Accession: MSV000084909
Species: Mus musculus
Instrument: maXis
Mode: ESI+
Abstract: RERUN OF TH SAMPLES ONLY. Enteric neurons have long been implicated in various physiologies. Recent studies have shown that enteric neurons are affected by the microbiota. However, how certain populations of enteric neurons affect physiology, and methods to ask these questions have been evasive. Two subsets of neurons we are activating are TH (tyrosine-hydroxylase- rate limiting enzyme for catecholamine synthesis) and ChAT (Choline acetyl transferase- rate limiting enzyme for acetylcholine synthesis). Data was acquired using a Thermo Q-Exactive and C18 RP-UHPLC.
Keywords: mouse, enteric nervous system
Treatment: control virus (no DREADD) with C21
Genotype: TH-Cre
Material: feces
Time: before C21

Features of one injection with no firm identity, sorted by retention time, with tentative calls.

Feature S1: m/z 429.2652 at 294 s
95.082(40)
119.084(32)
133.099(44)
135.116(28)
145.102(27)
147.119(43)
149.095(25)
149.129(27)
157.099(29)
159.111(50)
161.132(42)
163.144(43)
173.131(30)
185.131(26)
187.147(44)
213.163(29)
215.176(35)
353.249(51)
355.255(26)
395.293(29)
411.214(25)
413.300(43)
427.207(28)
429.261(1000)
Tentative composition C26H37O5+.

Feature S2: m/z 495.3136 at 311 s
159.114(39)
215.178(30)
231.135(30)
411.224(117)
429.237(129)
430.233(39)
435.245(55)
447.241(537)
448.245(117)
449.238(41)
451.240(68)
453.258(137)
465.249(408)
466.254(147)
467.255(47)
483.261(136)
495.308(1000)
Tentative composition C29H44NaO5+. This ion alone may not settle the call.
Annotated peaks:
215.178 = C16H23+
435.245 = C26H36NaO4+ (loss of C3H8O)
451.240 = C26H36NaO5+ (loss of C3H8)
453.258 = C26H38NaO5+ (loss of C3H6)
495.308 = C29H44NaO5+ precursor

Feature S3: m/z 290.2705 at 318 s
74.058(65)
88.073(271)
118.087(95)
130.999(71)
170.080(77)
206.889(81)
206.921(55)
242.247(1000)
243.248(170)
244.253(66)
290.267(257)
Tentative composition C16H36NO3+.
Chance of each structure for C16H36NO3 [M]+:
dodecyl-hydroxy-bis(2-hydroxyethyl)azanium, CCCCCCCCCCCC[N+](O)(CCO)CCO: 43%
none of these: 57%
Annotated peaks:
74.058 = C3H8NO+
88.073 = C4H10NO+
242.247 = C15H32NO+ (loss of CH4O2)
290.267 = C16H36NO3+ precursor

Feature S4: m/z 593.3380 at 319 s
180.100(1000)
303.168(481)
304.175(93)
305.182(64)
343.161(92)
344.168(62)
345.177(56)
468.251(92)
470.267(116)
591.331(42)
Tentatively Urobilinogen, CCC1=C(C)C(Cc2[nH]c(Cc3[nH]c(CC4NC(=O)C(C)=C4CC)c(C)c3CCC(=O)O)c(CCC(=O)O)c2C)NC1=O (C33H44N4O6, [M+H]+). Likely class: Tetrapyrroles and derivatives.
Chance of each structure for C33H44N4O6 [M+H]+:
Urobilinogen, CCC1=C(C)C(Cc2[nH]c(Cc3[nH]c(CC4NC(=O)C(C)=C4CC)c(C)c3CCC(=O)O)c(CCC(=O)O)c2C)NC1=O: 64%
CCC1=C(C)C(Cc2[nH]c(Cc3[nH]c(CC4NC(=O)C(CC)=C4C)c(C)c3CCC(=O)O)c(CCC(=O)O)c2C)NC1=O: 6%
none of these: 30%
Annotated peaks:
180.100 = C10H14NO2+
305.182 = C17H25N2O3+
468.251 = C31H34NO3+
470.267 = C31H36NO3+

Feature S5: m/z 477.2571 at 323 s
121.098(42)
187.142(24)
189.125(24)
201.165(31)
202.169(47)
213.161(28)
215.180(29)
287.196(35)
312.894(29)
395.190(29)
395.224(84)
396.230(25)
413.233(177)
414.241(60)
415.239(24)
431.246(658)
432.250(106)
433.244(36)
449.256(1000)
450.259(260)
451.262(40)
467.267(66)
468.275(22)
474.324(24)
Mass differences fit CO to 449.256, CH2O2 to 431.246, CH2O2 + H2O to 413.233.

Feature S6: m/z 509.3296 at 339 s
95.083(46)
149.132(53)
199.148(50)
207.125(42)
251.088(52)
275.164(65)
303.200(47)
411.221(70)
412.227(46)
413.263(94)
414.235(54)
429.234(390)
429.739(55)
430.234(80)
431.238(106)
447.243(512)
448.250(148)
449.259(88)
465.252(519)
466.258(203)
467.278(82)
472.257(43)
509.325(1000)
Mass differences fit C3H6 to 467.278. Fragments with one fitting formula: 149.132 C11H17+.

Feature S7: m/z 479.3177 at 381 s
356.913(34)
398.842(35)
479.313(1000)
Ion formula C29H44NaO4+; adduct and structure open. This ion alone may not settle the call.

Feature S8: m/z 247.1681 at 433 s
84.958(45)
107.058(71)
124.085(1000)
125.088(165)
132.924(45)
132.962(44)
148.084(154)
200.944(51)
Tentative composition C12H19N6+.
Annotated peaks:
107.058 = C6H7N2+
124.085 = C6H10N3+
148.084 = C8H10N3+ (loss of C4H9N3)

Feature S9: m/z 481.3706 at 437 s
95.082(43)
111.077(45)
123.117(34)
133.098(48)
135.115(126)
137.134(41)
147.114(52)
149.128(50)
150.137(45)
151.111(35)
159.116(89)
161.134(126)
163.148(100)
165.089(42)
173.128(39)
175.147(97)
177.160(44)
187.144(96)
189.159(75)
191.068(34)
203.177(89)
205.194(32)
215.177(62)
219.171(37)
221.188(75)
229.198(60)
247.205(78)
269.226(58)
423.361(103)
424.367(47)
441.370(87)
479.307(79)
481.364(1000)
Ion C30H50NaO3+, likely [M+Na]+ of C30H50O3; structure open. A better scan would help confirm this.
Annotated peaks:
123.117 = C9H15+
135.115 = C10H15+
151.111 = C10H15O+
159.116 = C12H15+
175.147 = C13H19+
191.068 = C11H11O3+
205.194 = C15H25+
215.177 = C16H23+
221.188 = C15H25O+
247.205 = C17H27O+
269.226 = C20H29+
423.361 = C30H47O+ (loss of H3NaO2)
481.364 = C30H50NaO3+ precursor

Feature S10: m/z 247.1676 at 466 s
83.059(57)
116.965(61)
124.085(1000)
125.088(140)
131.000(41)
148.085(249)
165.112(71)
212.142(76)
Tentative composition C12H19N6+.
Annotated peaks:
83.059 = C4H7N2+
124.085 = C6H10N3+
148.085 = C8H10N3+ (loss of C4H9N3)
165.112 = C8H13N4+ (loss of C4H6N2)

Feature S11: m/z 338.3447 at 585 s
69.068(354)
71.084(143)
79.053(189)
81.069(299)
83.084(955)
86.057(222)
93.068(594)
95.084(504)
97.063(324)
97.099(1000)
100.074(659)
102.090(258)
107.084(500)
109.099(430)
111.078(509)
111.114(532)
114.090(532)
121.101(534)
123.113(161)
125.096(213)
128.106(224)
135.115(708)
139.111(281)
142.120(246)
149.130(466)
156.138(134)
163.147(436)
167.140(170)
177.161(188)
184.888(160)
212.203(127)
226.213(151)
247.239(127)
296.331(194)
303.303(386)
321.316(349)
Ion C22H44NO+, likely [M+H]+ of C22H43NO; structure open. Likely class: Fatty Acyls.
Annotated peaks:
69.068 = C5H9+
71.084 = C5H11+
79.053 = C6H7+
81.069 = C6H9+
83.084 = C6H11+
93.068 = C7H9+
95.084 = C7H11+
97.063 = C6H9O+
97.099 = C7H13+
100.074 = C5H10NO+
102.090 = C5H12NO+
107.084 = C8H11+
109.099 = C8H13+
111.078 = C7H11O+
111.114 = C8H15+
114.090 = C6H12NO+
121.101 = C9H13+
125.096 = C8H13O+
128.106 = C7H14NO+
135.115 = C10H15+
139.111 = C9H15O+
142.120 = C8H16NO+
149.130 = C11H17+
156.138 = C9H18NO+
163.147 = C12H19+
167.140 = C11H19O+
177.161 = C13H21+
226.213 = C14H28NO+
296.331 = C20H42N+ (loss of C2H2O)
303.303 = C22H39+ (loss of H2O + NH3)

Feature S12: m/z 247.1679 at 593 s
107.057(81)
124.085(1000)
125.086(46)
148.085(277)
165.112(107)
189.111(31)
Tentative composition C12H19N6+.
Annotated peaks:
107.057 = C6H7N2+
124.085 = C6H10N3+
148.085 = C8H10N3+ (loss of C4H9N3)
165.112 = C8H13N4+ (loss of C4H6N2)

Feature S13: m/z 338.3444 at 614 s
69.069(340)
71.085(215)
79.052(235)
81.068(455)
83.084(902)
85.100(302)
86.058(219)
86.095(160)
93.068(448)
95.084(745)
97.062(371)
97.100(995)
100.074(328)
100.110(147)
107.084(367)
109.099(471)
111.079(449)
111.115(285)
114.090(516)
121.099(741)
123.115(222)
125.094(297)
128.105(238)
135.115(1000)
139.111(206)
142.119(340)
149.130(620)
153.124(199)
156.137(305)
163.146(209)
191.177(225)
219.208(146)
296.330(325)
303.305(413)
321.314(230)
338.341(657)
Ion C22H44NO+, likely [M+H]+ of C22H43NO; structure open. Likely class: Fatty Acyls.
Annotated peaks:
69.069 = C5H9+
71.085 = C5H11+
79.052 = C6H7+
81.068 = C6H9+
83.084 = C6H11+
85.100 = C6H13+
86.058 = C4H8NO+
86.095 = C5H12N+
93.068 = C7H9+
95.084 = C7H11+
97.062 = C6H9O+
97.100 = C7H13+
100.074 = C5H10NO+
100.110 = C6H14N+
107.084 = C8H11+
109.099 = C8H13+
111.079 = C7H11O+
111.115 = C8H15+
114.090 = C6H12NO+
121.099 = C9H13+
123.115 = C9H15+
125.094 = C8H13O+
128.105 = C7H14NO+
135.115 = C10H15+
139.111 = C9H15O+
149.130 = C11H17+
153.124 = C10H17O+
156.137 = C9H18NO+
163.146 = C12H19+
296.330 = C20H42N+ (loss of C2H2O)
321.314 = C22H41O+ (loss of NH3)
338.341 = C22H44NO+ precursor

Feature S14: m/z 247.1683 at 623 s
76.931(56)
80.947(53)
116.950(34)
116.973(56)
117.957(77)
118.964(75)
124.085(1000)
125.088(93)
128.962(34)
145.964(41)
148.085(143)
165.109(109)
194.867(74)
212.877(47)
Tentative composition C12H19N6+. A better scan would help confirm this.
Annotated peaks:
124.085 = C6H10N3+
148.085 = C8H10N3+ (loss of C4H9N3)

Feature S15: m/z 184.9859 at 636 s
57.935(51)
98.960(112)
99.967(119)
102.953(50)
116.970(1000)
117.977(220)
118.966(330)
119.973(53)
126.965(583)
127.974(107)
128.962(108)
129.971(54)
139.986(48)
Reads as inorganic or metal-containing ion.

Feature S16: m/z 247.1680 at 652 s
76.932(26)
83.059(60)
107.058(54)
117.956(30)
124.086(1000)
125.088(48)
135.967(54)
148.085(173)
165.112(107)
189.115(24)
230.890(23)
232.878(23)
Tentative composition C12H19N6+.
Annotated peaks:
83.059 = C4H7N2+
107.058 = C6H7N2+
124.086 = C6H10N3+
148.085 = C8H10N3+ (loss of C4H9N3)
165.112 = C8H13N4+ (loss of C4H6N2)
